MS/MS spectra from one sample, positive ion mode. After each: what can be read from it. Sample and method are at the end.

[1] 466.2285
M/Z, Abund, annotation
60.0600, 4, 
74.0001, 4, 
155.0701, 5, C8H11O3+
167.0702, 100, C9H11O3+
172.8470, 5, 
185.0805, 5, C9H13O4+
241.1067, 23, C12H17O5+
259.1176, 31, C12H19O6+
271.9189, 5, 
334.8433, 9, 
334.8805, 14, 
334.9337, 7, 
430.4930, 6, 
Result: Best ion formula, uncertain: C20H36NO11+. Eluted at 121 s.

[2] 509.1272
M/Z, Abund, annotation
74.0072, 3, 
82.9114, 4, 
159.0401, 4, 
201.0153, 4, C9H6NaO4+
296.1123, 4, 
318.3128, 4, 
331.0997, 12, C12H20NaO9+ (C9H6O4 lost)
334.7985, 11, 
334.8383, 7, 
347.0757, 68, 
403.8956, 4, 
452.2826, 5, 
474.9734, 4, 
509.1264, 100, C21H26NaO13+ (precursor)
Result: Best ion formula, uncertain: C21H26NaO13+. Eluted at 207 s.

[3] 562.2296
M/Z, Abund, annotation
137.0596, 2, 
289.0859, 2, 
321.1120, 9, C20H17O4+
334.7354, 3, 
334.7758, 3, 
334.8553, 2, 
350.1397, 4, C21H20NO4+
367.1410, 3, 
370.1644, 9, C21H24NO5+ (C7H12O6 lost)
382.1645, 74, C22H24NO5+ (C6H12O6 lost)
400.1783, 14, 
532.2150, 8, 
544.2171, 19, C28H34NO10+ (H2O lost)
562.2286, 100, C28H36NO11+ (precursor)
Result: Likely formula C28H35NO11 ([M+H]+, ion C28H36NO11+). Eluted at 207 s.

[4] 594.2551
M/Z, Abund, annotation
111.8611, 2, 
112.1051, 2, 
142.8400, 3, 
145.0184, 3, 
152.0822, 3, 
161.0603, 2, 
167.0704, 29, C9H11O3+
195.0671, 2, 
211.0967, 5, C11H15O4+
222.1123, 100, C12H16NO3+
375.6908, 3, 
432.2018, 42, C23H30NO7+ (C6H10O5 lost)
485.8386, 3, 
594.2547, 21, C29H40NO12+ (precursor)
Result: Best ion formula, uncertain: C29H40NO12+. This ion alone may not settle the call. Eluted at 208 s.

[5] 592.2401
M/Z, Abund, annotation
167.0705, 4, 
191.0698, 2, 
264.1229, 2, 
319.0955, 4, 
351.1218, 12, C21H19O5+
380.1487, 5, C22H22NO5+
397.1508, 3, 
400.1752, 31, C22H26NO6+ (C7H12O6 lost)
412.1750, 100, C23H26NO6+ (C6H12O6 lost)
430.1871, 46, C23H28NO7+ (C6H10O5 lost)
430.2455, 3, 
562.2294, 5, C28H36NO11+ (CH2O lost)
574.2298, 5, C29H36NO11+ (H2O lost)
592.2377, 87, C29H38NO12+ (precursor)
Result: Likely formula C29H37NO12 ([M+H]+, ion C29H38NO12+). Eluted at 210 s.

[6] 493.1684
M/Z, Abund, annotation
64.9798, 2, 
82.9136, 3, 
124.8932, 2, 
205.0473, 17, C9H10NaO4+
266.0750, 12, C11H15NaO6+•
320.3916, 3, 
328.7417, 3, 
334.7878, 6, 
334.8257, 5, 
493.1679, 100, C22H30NaO11+ (precursor)
Result: Likely formula C22H30O11 ([M+Na]+, ion C22H30NaO11+). A better scan would help confirm this. Eluted at 211 s.
Structure candidates for C22H30O11 [M+Na]+, most likely first: COc1cc(C(O)C(CO)Oc2c(OC)cc(C(O)C(O)CO)cc2OC)cc(OC)c1O (in silico): 0.12; COc1cc(C(O)C(CO)Oc2c(OC)cc(CC(O)CO)c(O)c2OC)cc(OC)c1O (in silico): 0.03; none of these: 0.85

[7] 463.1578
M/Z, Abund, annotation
53.8924, 1, 
82.9086, 1, 
140.0227, 1, 
205.0470, 14, C9H10NaO4+
222.7760, 1, 
266.0754, 12, C11H15NaO6+•
334.7509, 2, 
334.7874, 3, 
334.8432, 1, 
422.8437, 1, 
463.1569, 100, C21H28NaO10+ (precursor)
Result: [M+Na]+ of C21H28O10; best candidate, uncertain: COc1cc(C(O)C(CO)Oc2c(OC)cc(C(O)C(O)CO)cc2OC)ccc1O. A better scan would help confirm this. Eluted at 214 s.
Structure candidates for C21H28O10 [M+Na]+, most likely first: COc1cc(C(O)C(CO)Oc2c(OC)cc(C(O)C(O)CO)cc2OC)ccc1O: 0.55; none of these: 0.45

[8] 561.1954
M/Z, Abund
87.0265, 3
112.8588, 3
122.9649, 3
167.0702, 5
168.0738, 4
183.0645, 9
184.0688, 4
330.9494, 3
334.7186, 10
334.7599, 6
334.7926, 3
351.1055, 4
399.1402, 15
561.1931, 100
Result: Best ion formula, uncertain: C26H34NaO12+. Eluted at 217 s.

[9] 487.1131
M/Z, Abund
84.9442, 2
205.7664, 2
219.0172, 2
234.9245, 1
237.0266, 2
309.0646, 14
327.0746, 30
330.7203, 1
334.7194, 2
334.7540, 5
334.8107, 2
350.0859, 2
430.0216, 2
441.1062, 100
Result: Reads as metal adduct ion. Eluted at 222 s.

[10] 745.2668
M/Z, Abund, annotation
67.0550, 4, 
69.0342, 4, 
84.0812, 100, C5H10N+
97.0287, 10, C5H5O2+
115.0391, 27, C5H7O3+
124.1073, 3, 
177.0545, 5, C10H9O3+
178.0704, 18, C6H12NO5+
219.8452, 4, 
227.7621, 3, 
287.1234, 17, C12H19N2O6+
305.1335, 25, 
309.0983, 4, C15H17O7+
526.7999, 4, 
Result: Best ion formula, uncertain: C32H45N2O18+. This ion alone may not settle the call. Eluted at 224 s.

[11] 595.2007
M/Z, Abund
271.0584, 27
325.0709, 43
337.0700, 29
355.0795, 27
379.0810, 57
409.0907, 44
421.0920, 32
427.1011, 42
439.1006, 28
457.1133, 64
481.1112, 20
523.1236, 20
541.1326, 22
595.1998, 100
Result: Composition C28H35O14+; not identified further. A better scan would help confirm this. Some main peaks are unassigned, so the spectrum may be mixed. Eluted at 226 s.

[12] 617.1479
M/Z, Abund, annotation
82.9070, 10, 
171.8497, 8, 
334.7278, 14, 
334.7674, 18, 
334.8284, 8, 
437.0845, 7, C21H18NaO9+ (C6H12O6 lost)
479.0951, 20, C23H20NaO10+ (C4H10O5 lost)
497.1031, 25, 
509.1016, 27, 
525.0447, 8, 
527.1157, 22, C24H24NaO12+ (C3H6O3 lost)
581.1274, 31, 
599.1355, 100, C27H28NaO14+ (H2O lost)
617.1485, 59, C27H30NaO15+ (precursor)
Result: [M+Na]+ of C27H30O15; probably Saponarin, O=c1cc(-c2ccc(O)cc2)oc2cc(OC3OC(CO)C(O)C(O)C3O)c(C3OC(CO)C(O)C(O)C3O)c(O)c12 or a near isomer. Class: Flavonoids. A better scan would help confirm this. Eluted at 227 s.
Structure candidates for C27H30O15 [M+Na]+, most likely first: Saponarin, O=c1cc(-c2ccc(O)cc2)oc2cc(OC3OC(CO)C(O)C(O)C3O)c(C3OC(CO)C(O)C(O)C3O)c(O)c12: 0.35; none of these: 0.65

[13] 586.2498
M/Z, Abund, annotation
131.0490, 46, C9H7O+
149.0595, 10, C9H9O2+
151.0753, 6, C9H11O2+
161.0595, 28, C10H9O2+
163.0751, 56, C10H11O2+
167.0703, 18, C9H11O3+
177.0542, 17, C10H9O3+
179.0700, 10, C10H11O3+
181.0858, 13, C10H13O3+
187.0753, 10, C12H11O2+
191.0704, 13, C11H11O3+
205.0856, 21, C12H13O3+
209.0805, 100, C11H13O4+
235.0960, 7, C13H15O4+
Result: Tentatively COc1cc(C=CCO)ccc1OC(CO)C(OC1OC(CO)C(O)C(O)C1O)c1cc(OC)c(O)c(OC)c1 or a related isomer (C27H36O13, [M+NH4]+). Eluted at 230 s.
Structure candidates for C27H36O13 [M+NH4]+, most likely first: COc1cc(C=CCO)ccc1OC(CO)C(OC1OC(CO)C(O)C(O)C1O)c1cc(OC)c(O)c(OC)c1: 0.15; COc1cc(C=CCO)ccc1OC(CO)C(O)c1cc(OC)c(OC2OC(CO)C(O)C(O)C2O)c(OC)c1: 0.07; Guaiacylglycerol beta-sinapyl ether 7-O-glucoside, COc1cc(C(OC2OC(CO)C(O)C(O)C2O)C(CO)Oc2c(OC)cc(C=CCO)cc2OC)ccc1O: 0.04; Citrusin B, COc1cc(C(O)C(CO)Oc2c(OC)cc(C=CCO)cc2OC)ccc1OC1OC(CO)C(O)C(O)C1O: 0.03; none of these: 0.71

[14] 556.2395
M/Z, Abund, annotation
119.0493, 17, C8H7O+
131.0491, 89, C9H7O+
137.0596, 68, C8H9O2+
147.0438, 14, C9H7O2+
151.0751, 24, C9H11O2+
161.0595, 100, C10H9O2+
163.0751, 97, C10H11O2+
175.0753, 25, C11H11O2+
179.0701, 44, C10H11O3+
187.0750, 15, C12H11O2+
205.0855, 21, C12H13O3+
309.1110, 14, 
311.1285, 21, 
341.1373, 15, 
Result: Tentatively COc1cc(C(OC2OC(CO)C(O)C(O)C2O)C(CO)Oc2ccc(C=CCO)cc2OC)ccc1O or a related isomer (C26H34O12, [M+NH4]+). Eluted at 230 s.
Structure candidates for C26H34O12 [M+NH4]+, most likely first: Citrusin A, COc1cc(C=CCO)ccc1OC(CO)C(O)c1ccc(OC2OC(CO)C(O)C(O)C2O)c(OC)c1: 0.30; COc1ccc(C(OC2OC(CO)C(O)C(O)C2O)C(CO)Oc2ccc(C=CCO)cc2OC)cc1O: 0.13; COc1cc(C(OC2OC(CO)C(O)C(O)C2O)C(CO)Oc2ccc(C=CCO)cc2OC)ccc1O: 0.11; COc1cc(C(O)C(CO)Oc2ccc(C=CCOC3OC(CO)C(O)C(O)C3O)cc2OC)ccc1O: 0.07; COc1cc(C(O)C(COC2OC(CO)C(O)C(O)C2O)Oc2ccc(C=CCO)cc2OC)ccc1O: 0.07; none of these: 0.32

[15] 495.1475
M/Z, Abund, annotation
81.0704, 2, C6H9+
93.0703, 2, C7H9+
95.0859, 2, C7H11+
135.1168, 2, C10H15+
149.1326, 2, C11H17+
159.1165, 3, C12H15+
177.1272, 2, C12H17O+
185.1326, 2, C14H17+
230.0188, 2, C10H7NaO5+•
239.1644, 3, C14H23O3+
315.1544, 2, 
333.0938, 14, C15H18NaO7+ (C6H10O5 lost)
392.0707, 4, C16H17NaO10+•
495.1465, 100, C21H28NaO12+ (precursor)
Result: Best ion formula, uncertain: C21H28NaO12+. Eluted at 236 s.

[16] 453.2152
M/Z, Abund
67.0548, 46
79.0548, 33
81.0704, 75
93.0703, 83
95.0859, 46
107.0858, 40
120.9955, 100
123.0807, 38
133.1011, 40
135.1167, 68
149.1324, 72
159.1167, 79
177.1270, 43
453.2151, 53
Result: Fragments with one fitting formula: 159.1167 C12H15+, 149.1324 C11H17+, 135.1167 C10H15+, 133.1011 C10H13+, 123.0807 C8H11O+, 107.0858 C8H11+, 95.0859 C7H11+, 93.0703 C7H9+, 81.0704 C6H9+, 79.0548 C6H7+, 67.0548 C5H7+. Formula candidates: C20H37O9S+ 0.22. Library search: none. Eluted at 237 s.

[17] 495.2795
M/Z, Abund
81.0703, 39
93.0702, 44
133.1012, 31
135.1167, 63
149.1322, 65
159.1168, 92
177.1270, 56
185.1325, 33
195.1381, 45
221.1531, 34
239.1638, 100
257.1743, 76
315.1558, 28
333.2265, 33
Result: Mass differences fit C6H10O5 to 333.2265. Formula candidates: C23H43O11+ 0.87. The first would be C23H42O11 as [M+H]+. If C23H43O11+: peaks explained: 333.2265 C17H33O6+, 257.1743 C14H25O4+, 239.1638 C14H23O3+, 221.1531 C14H21O2+, 195.1381 C12H19O2+, 185.1325 C14H17+, 177.1270 C12H17O+, 159.1168 C12H15+, 149.1322 C11H17+, 135.1167 C10H15+, 133.1012 C10H13+, 93.0702 C7H9+, 81.0703 C6H9+. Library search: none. Eluted at 237 s.

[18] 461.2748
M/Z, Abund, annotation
81.0704, 18, C6H9+
85.0289, 32, C4H5O2+
99.0807, 39, C6H11O+
121.1013, 33, C9H13+
127.0752, 45, C7H11O2+
135.1170, 21, C10H15+
137.0959, 13, C9H13O+
205.0469, 72, 
209.1528, 18, C13H21O2+
263.2005, 38, C17H27O2+ (C6H14O7 lost)
266.0755, 51, 
281.2113, 18, C17H29O3+ (C6H12O6 lost)
299.2212, 100, C17H31O4+ (C6H10O5 lost)
334.7428, 14, 
Result: Best ion formula, uncertain: C23H41O9+. Eluted at 241 s.

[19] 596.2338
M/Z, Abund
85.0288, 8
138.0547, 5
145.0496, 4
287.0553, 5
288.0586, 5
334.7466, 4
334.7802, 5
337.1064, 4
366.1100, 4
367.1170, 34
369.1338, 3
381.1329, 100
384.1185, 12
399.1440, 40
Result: Likely formula C28H34O13 ([M+NH4]+, ion C28H38NO13+). Some main peaks are unassigned, so the spectrum may be mixed. Eluted at 247 s.

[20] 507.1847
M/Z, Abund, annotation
181.0497, 3, C9H9O4+
205.0469, 21, C9H10NaO4+
206.0544, 4, C9H11NaO4+•
219.0621, 2, C10H12NaO4+
221.0804, 3, C12H13O4+
249.0736, 3, C11H14NaO5+
293.0994, 12, C13H18NaO6+
307.1146, 11, C14H20NaO6+
334.7625, 2, 
339.0518, 3, 
432.1367, 2, 
439.1587, 3, 
477.1723, 3, C22H30NaO10+ (CH2O lost)
507.1835, 100, C23H32NaO11+ (precursor)
Result: Likely formula C23H32O11 ([M+Na]+, ion C23H32NaO11+). A better scan would help confirm this. Eluted at 252 s.

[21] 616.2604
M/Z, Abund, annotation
85.0288, 2, 
93.0339, 3, 
121.0648, 2, 
125.0598, 1, 
133.0646, 2, 
149.0596, 9, C9H9O2+
153.0908, 5, C9H13O2+
161.0595, 25, C10H9O2+
177.0544, 16, C10H9O3+
181.0858, 16, C10H13O3+
191.0701, 12, C11H11O3+
193.0858, 30, C11H13O3+
209.0806, 100, C11H13O4+
387.1416, 1, 
Result: Tentatively COc1cc(C=CCO)cc(OC)c1OC(CO)C(O)c1cc(OC)c(OC2OC(CO)C(O)C(O)C2O)c(OC)c1 or a related isomer (C28H38O14, [M+NH4]+). Class: Lignan glycosides. Eluted at 255 s.
Structure candidates for C28H38O14 [M+NH4]+, most likely first: COc1cc(C=CCO)cc(OC)c1OC(CO)C(O)c1cc(OC)c(OC2OC(CO)C(O)C(O)C2O)c(OC)c1: 0.11; COc1cc(C(O)C(COC2OC(CO)C(O)C(O)C2O)Oc2c(OC)cc(C=CCO)cc2OC)cc(OC)c1O: 0.09; COc1cc(C(O)C(CO)Oc2c(OC)cc(C=CCOC3OC(CO)C(O)C(O)C3O)cc2OC)cc(OC)c1O: 0.04; COc1cc(C(O)C(COC2C(O)OC(CO)C(O)C2O)Oc2c(OC)cc(C=CCO)cc2OC)cc(OC)c1O: 0.03; none of these: 0.73

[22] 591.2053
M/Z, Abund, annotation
175.0363, 3, C8H8NaO3+
213.0545, 1, C13H9O3+
219.0620, 4, C10H12NaO4+
232.0704, 16, C11H13NaO4+•
233.0780, 1, C11H14NaO4+
337.0883, 2, C14H18NaO8+
351.1042, 15, C15H20NaO8+
363.1043, 2, C16H20NaO8+
365.1206, 10, C16H22NaO8+
381.1167, 3, 
429.1516, 13, C21H26NaO8+ (C6H10O5 lost)
550.1938, 3, 
561.1886, 1, 
591.2040, 100, C27H36NaO13+ (precursor)
Result: Tentatively Citrusin B, COc1cc(C(O)C(CO)Oc2c(OC)cc(C=CCO)cc2OC)ccc1OC1OC(CO)C(O)C(O)C1O or a related isomer (C27H36O13, [M+Na]+). Class: Lignan glycosides. Eluted at 255 s.
Structure candidates for C27H36O13 [M+Na]+, most likely first: Citrusin B, COc1cc(C(O)C(CO)Oc2c(OC)cc(C=CCO)cc2OC)ccc1OC1OC(CO)C(O)C(O)C1O: 0.61; none of these: 0.39

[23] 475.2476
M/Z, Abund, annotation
81.0340, 11, C5H5O+
81.0704, 8, C6H9+
93.0703, 8, C7H9+
95.0858, 9, C7H11+
116.0168, 7, C4H6NOS+
121.1012, 10, C9H13+
123.0804, 9, C8H11O+
135.1166, 11, C10H15+
144.0112, 14, C5H6NO2S+
162.0218, 100, C5H8NO3S+
177.0327, 15, C5H9N2O3S+
179.0482, 18, C5H11N2O3S+
457.2360, 43, C22H37N2O6S+ (H2O lost)
475.2529, 27, C22H39N2O7S+ (precursor)
Result: Best ion formula, uncertain: C22H39N2O7S+. Eluted at 259 s.

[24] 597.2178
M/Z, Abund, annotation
127.0390, 12, C6H7O3+
167.0701, 53, C9H11O3+
181.0493, 56, C9H9O4+
187.0752, 12, C12H11O2+
219.1013, 11, C13H15O3+
221.0804, 11, C12H13O4+
233.0805, 89, C13H13O4+
251.0913, 8, C13H15O5+
263.0910, 34, C14H15O5+
355.1162, 6, C20H19O6+
367.1177, 7, 
387.1428, 20, C21H23O7+
399.1432, 17, C22H23O7+ (C6H14O7 lost)
417.1539, 100, C22H25O8+ (C6H12O6 lost)
Result: Tentatively COc1cc(C(=O)C2COC(c3cc(OC)c(OC4OC(CO)C(O)C(O)C4O)c(OC)c3)C2CO)cc(OC)c1O or a related isomer (C28H36O14, [M+H]+). Class: Lignan glycosides. Eluted at 263 s.

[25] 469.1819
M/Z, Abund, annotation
81.0340, 13, C5H5O+
99.0443, 5, C5H7O2+
109.0286, 7, C6H5O2+
191.0812, 58, C10H11N2O2+
289.1177, 20, C15H17N2O4+ (C6H12O6 lost)
307.1284, 100, C15H19N2O5+ (C6H10O5 lost)
325.1389, 90, C15H21N2O6+ (C6H8O4 lost)
331.1282, 21, C17H19N2O5+ (C4H10O5 lost)
349.1389, 16, C17H21N2O6+ (C4H8O4 lost)
389.1703, 9, C20H25N2O6+ (CH4O4 lost)
397.1389, 15, C21H21N2O6+ (H8O4 lost)
415.1494, 26, C21H23N2O7+ (3 H2O lost)
433.1599, 27, C21H25N2O8+ (2 H2O lost)
451.1704, 24, C21H27N2O9+ (H2O lost)
Result: Best ion formula, uncertain: C21H29N2O10+. Eluted at 266 s.

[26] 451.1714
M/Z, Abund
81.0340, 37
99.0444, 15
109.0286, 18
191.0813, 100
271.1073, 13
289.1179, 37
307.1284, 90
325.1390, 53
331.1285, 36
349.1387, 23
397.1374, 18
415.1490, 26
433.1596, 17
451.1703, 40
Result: Mass differences fit C6H10O5 to 289.1179, C6H12O6 to 271.1073. Formula candidates: C21H27N2O9+ 0.67. The first would be C21H26N2O9 as [M+H]+. If C21H27N2O9+: assigned ions: 433.1596 C21H25N2O8+, 415.1490 C21H23N2O7+, 349.1387 C17H21N2O6+, 331.1285 C17H19N2O5+, 325.1390 C15H21N2O6+, 307.1284 C15H19N2O5+, 289.1179 C15H17N2O4+, 271.1073 C15H15N2O3+, 191.0813 C10H11N2O2+, 109.0286 C6H5O2+, 99.0444 C5H7O2+, 81.0340 C5H5O+. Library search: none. Eluted at 266 s.

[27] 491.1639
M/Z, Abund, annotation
136.0763, 1, 
161.0597, 11, C10H9O2+
162.0631, 10, 
237.1479, 2, C14H21O3+
275.1513, 1, C17H20N2Na+
311.1860, 3, C17H27O5+ (C4HN2NaO5 lost)
329.1072, 2, 
334.7686, 2, 
347.1204, 4, C15H20N2NaO6+ (C6H8O4 lost)
411.1502, 2, 
429.1631, 33, C20H26N2NaO7+ (CH2O3 lost)
431.1422, 2, C19H24N2NaO8+ (C2H4O2 lost)
473.1537, 2, C21H26N2NaO9+ (H2O lost)
491.1629, 100, C21H28N2NaO10+ (precursor)
Result: Best ion formula, uncertain: C21H28N2NaO10+. This ion alone may not settle the call. Eluted at 267 s.

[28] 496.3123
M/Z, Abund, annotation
81.0703, 14, C6H9+
95.0858, 20, C7H11+
99.0443, 24, C5H7O2+
123.1172, 11, C9H15+
161.1322, 24, C12H17+
179.1427, 9, C12H19O+
187.1481, 19, C14H19+
205.1583, 20, C14H21O+
223.1691, 100, C14H23O2+
241.1794, 43, C14H25O3+
263.2001, 10, C17H27O2+
281.2106, 16, 
299.2220, 14, C17H31O4+ (C6H15NO6 lost)
317.2317, 51, C17H33O5+ (C6H13NO5 lost)
Result: Best ion formula, uncertain: C23H46NO10+. This ion alone may not settle the call. Eluted at 269 s.

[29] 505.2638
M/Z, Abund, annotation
71.0497, 100, C4H7O+
119.0857, 61, C9H11+
123.0805, 83, C8H11O+
125.0597, 27, C7H9O2+
131.0857, 24, C10H11+
133.1010, 40, C10H13+
149.0960, 51, C10H13O+
159.1167, 43, C12H15+
161.0959, 37, C11H13O+
175.1116, 33, C12H15O+
201.1276, 48, C14H17O+
271.1685, 25, C18H23O2+
289.1795, 43, 
307.1901, 36, C18H27O4+ (C6H14O7 lost)
Result: Likely formula C24H40O11 ([M+H]+, ion C24H41O11+). A better scan would help confirm this. Eluted at 273 s.

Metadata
Organism: Leucanthemum
Instrument: Orbitrap Fusion
Study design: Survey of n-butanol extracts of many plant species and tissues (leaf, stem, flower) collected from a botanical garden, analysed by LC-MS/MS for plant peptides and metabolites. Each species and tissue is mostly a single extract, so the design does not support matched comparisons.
Material: leaf
Setting: botanical garden, adult live plants
Study: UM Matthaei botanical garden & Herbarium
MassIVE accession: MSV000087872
